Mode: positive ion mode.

{"spectrumId": 1, "parentMz": 285.0211, "ions": [[92.048, 0.15], [108.044, 0.19, "C6H6NO+"], [156.012, 1.00, "C6H6NO2S+"], [157.010, 0.07], [285.022, 0.47, "C10H10ClN4O2S+ (precursor)"]]}
Assignment: [M+H]+ of C10H9ClN4O2S; best candidate, uncertain: Sulfachloropyridazine, Nc1ccc(S(=O)(=O)Nc2ccc(Cl)nn2)cc1. Class: Benzene and substituted derivatives. A better scan would help confirm this. Confidence 0.52. RT = 2.5 min.
Chance of each structure for C10H9ClN4O2S [M+H]+: Sulfachloropyridazine, Nc1ccc(S(=O)(=O)Nc2ccc(Cl)nn2)cc1: 0.52; Sulfaclozine, Nc1ccc(S(=O)(=O)Nc2cncc(Cl)n2)cc1: 0.33; sulfachlorpyrazine, Nc1ccc(S(=O)(=O)Nc2cnc(Cl)cn2)cc1: 0.04; not listed: 0.11

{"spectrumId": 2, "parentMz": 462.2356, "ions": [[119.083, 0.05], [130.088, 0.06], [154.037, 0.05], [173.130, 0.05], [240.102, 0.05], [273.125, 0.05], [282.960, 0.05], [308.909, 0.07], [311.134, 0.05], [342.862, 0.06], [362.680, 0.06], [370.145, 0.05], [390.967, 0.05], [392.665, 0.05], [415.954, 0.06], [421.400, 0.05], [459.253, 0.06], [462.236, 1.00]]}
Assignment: Tentative composition C25H33N3NaO4+. Another ion of the same compound would help confirm this. RT = 2.7 min

{"spectrumId": 3, "parentMz": 439.1868, "ions": [[112.086, 0.04], [147.041, 0.05, "C4H7N2O4+"], [201.057, 0.38], [204.101, 0.07, "C12H14NO2+"], [220.055, 0.04], [256.057, 0.05], [277.078, 0.05], [292.204, 0.06], [293.197, 0.05], [294.697, 0.05], [298.108, 0.05, "C17H16NO4+"], [323.092, 0.11, "C19H15O5+"], [324.097, 0.05], [342.918, 0.04], [376.188, 0.04], [422.162, 0.11], [436.828, 0.04], [439.189, 1.00, "C24H27N2O6+ (precursor)"]]}
Assignment: Tentative composition C24H27N2O6+. Confidence 0.55. RT = 2.7 min

{"spectrumId": 4, "parentMz": 470.2650, "ions": [[132.102, 0.12, "C6H14NO2+"], [147.039, 0.14, "C4H7N2O4+"], [160.079, 0.10], [177.055, 1.00, "C10H9O3+"], [183.111, 0.10], [206.118, 0.40, "C12H16NO2+"], [208.042, 0.10], [223.141, 0.14], [236.124, 0.22, "C8H18N3O5+"], [294.221, 0.16, "C21H28N+"], [295.221, 0.25], [306.215, 0.10], [322.218, 0.13, "C22H28NO+"], [339.165, 0.31], [373.970, 0.10], [383.693, 0.11], [408.470, 0.13], [470.263, 0.83, "C26H36N3O5+ (precursor)"]]}
Assignment: Tentative composition C26H36N3O5+. Confidence 0.83. RT = 2.7 min

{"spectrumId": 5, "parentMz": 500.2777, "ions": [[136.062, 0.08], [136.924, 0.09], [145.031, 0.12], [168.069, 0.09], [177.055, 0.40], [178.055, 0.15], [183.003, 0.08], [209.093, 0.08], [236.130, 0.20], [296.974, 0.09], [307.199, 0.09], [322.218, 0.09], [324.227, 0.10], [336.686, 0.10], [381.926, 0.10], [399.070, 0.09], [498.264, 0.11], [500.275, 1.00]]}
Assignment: Ion formula C27H38N3O6+; adduct and structure open. A better scan would help confirm this. RT = 2.8 min

{"spectrumId": 6, "parentMz": 236.0918, "ions": [[120.010, 0.04], [161.931, 0.04], [162.056, 1.00, "C9H8NO2+"], [163.028, 0.05], [163.056, 0.17], [164.056, 0.04], [170.076, 0.05], [178.991, 0.06], [190.048, 0.36], [191.052, 0.09], [236.091, 0.23, "C12H14NO4+ (precursor)"]]}
Assignment: Likely formula C12H13NO4 ([M+H]+, ion C12H14NO4+). A better scan would help confirm this. Confidence 0.90. RT = 2.9 min

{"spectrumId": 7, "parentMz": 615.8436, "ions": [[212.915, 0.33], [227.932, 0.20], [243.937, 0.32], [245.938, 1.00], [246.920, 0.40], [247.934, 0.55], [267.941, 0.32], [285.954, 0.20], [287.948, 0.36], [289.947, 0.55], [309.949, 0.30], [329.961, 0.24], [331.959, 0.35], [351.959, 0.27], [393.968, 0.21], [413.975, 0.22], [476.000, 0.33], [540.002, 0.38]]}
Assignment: Likely inorganic or metal-containing ion. Confidence 0.65. RT = 3.1 min

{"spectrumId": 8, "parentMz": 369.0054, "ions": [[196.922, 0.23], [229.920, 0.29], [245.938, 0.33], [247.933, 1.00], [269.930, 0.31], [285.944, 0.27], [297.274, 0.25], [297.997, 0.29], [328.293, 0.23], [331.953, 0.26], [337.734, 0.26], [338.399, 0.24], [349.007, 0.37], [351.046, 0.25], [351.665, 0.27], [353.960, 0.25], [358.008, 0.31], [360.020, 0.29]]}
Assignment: Likely inorganic or metal-containing ion. Confidence 0.65. RT = 3.1 min

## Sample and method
Source: Homo sapiens
Acquired on: impact
Sample: time: day 24; material: feces; extract: ethanol-water (9:1); clinical group: healthy; method: C18 reverse phase, ESI positive, Maxis Impact HD
Title: Malawi Legume Study
Repository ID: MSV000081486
